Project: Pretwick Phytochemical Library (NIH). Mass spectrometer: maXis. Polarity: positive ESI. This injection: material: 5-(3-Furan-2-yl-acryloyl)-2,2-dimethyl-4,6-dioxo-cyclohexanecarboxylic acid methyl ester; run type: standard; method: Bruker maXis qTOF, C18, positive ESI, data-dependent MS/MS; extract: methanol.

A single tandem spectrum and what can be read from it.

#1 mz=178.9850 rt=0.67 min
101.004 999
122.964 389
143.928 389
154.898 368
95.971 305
Reads as inorganic or metal-containing ion.
